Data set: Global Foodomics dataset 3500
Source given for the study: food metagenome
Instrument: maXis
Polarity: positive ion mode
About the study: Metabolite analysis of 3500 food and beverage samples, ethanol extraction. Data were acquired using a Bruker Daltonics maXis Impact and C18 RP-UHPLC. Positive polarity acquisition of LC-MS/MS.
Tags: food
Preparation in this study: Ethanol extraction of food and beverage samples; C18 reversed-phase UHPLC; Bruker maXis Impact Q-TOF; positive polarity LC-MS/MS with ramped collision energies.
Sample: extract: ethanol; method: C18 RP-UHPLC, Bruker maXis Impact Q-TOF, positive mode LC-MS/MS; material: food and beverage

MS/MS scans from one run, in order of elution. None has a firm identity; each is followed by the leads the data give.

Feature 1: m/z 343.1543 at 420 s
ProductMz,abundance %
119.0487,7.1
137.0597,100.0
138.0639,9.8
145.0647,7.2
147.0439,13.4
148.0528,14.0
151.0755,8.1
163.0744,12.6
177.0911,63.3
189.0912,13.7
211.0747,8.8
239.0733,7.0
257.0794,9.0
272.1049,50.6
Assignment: C20H23O5+; most likely C20H22O5 as [M+H]+. No structure assigned.

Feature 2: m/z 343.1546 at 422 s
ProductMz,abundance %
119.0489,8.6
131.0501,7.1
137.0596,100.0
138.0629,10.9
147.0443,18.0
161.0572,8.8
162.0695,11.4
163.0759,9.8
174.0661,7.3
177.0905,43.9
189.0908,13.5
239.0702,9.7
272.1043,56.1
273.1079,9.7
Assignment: C20H23O5+; most likely C20H22O5 as [M+H]+. No structure assigned.

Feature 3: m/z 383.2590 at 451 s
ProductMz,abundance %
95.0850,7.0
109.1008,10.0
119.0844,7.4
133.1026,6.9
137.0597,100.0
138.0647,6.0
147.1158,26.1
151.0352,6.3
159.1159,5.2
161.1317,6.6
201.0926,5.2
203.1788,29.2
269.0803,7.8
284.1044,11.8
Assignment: Tentative composition C25H35O3+.

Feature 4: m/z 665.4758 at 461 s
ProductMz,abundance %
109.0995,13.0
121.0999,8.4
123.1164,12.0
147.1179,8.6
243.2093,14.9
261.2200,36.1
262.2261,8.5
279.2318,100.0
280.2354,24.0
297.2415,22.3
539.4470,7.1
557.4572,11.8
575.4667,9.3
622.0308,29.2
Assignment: Tentatively the lipid PA O-32:1;O2 (C35H69O9P, [M+H]+).

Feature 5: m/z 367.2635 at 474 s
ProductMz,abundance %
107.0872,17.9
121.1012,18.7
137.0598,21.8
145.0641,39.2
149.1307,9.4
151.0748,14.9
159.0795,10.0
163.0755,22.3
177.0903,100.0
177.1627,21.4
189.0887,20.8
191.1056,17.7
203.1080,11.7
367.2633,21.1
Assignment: Tentative composition C25H35O2+. A better scan would help confirm this.

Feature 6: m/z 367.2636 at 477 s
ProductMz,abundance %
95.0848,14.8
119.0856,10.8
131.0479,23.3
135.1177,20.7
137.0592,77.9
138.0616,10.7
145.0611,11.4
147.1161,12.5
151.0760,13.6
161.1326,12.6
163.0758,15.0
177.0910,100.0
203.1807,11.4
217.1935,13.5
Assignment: Candidate ion formulas, none certain: C25H35O2+ 0.78. Low-mass fragments fit 161.1326 C12H17+, 147.1161 C11H15+, 95.0848 C7H11+.

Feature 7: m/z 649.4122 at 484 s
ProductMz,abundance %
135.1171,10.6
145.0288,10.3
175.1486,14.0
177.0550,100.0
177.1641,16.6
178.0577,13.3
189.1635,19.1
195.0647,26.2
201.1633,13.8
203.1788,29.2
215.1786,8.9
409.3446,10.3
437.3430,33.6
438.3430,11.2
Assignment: Tentatively Eucalyptolic acid, COc1cc(C=CC(=O)OC2C(O)CC3(C)C(CCC4(C)C3CC=C3C5CC(C)(C)CCC5(C(=O)O)CCC34C)C2(C)C)ccc1O or a related isomer (C40H56O7, [M+H]+). Class: Prenol lipids.

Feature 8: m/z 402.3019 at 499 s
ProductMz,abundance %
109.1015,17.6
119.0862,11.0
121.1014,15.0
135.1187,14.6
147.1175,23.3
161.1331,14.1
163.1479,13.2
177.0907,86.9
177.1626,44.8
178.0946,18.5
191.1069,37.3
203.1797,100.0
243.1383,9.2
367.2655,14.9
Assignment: Tentative composition C25H40NO3+. A better scan would help confirm this.

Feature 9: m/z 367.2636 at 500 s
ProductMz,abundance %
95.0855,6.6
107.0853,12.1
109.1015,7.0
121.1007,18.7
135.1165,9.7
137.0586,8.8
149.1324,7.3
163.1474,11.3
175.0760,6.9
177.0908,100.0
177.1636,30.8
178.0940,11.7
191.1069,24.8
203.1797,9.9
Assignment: Tentative composition C25H35O2+. A better scan would help confirm this.

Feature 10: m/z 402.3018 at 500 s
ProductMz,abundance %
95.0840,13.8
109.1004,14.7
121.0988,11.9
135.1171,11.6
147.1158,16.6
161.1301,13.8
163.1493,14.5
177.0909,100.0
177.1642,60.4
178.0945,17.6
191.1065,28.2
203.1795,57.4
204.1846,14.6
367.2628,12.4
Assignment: Tentative composition C25H40NO3+. A better scan would help confirm this.

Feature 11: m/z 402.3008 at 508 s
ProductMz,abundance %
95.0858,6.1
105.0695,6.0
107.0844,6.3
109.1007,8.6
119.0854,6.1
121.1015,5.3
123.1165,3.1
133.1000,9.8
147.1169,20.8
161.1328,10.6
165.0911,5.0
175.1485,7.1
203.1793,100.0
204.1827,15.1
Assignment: C25H40NO3+; most likely C25H36O3 as [M+NH4]+. No structure assigned.

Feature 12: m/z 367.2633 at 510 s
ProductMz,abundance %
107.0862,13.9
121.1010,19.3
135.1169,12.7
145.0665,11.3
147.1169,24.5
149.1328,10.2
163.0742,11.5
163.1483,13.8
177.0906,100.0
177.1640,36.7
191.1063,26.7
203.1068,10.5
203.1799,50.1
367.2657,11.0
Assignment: Composition C25H35O2+; not identified further. A better scan would help confirm this.

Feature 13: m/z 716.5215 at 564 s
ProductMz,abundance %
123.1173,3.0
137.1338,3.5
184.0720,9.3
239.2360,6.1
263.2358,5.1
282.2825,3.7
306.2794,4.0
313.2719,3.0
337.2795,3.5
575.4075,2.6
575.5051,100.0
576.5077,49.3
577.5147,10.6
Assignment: Composition C39H75NO8P+; not identified further. Class: Glycerophospholipids. A better scan would help confirm this.

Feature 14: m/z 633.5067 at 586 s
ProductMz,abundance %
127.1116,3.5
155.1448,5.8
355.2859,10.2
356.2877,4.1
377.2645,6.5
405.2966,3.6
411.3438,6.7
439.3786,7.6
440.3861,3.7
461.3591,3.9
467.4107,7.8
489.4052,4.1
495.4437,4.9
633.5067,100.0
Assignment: Composition C37H70NaO6+; not identified further.

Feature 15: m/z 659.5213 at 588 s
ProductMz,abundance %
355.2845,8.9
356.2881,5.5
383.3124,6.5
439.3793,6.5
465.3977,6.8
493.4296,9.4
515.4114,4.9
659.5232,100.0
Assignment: Composition C39H72NaO6+; not identified further. A better scan would help confirm this.
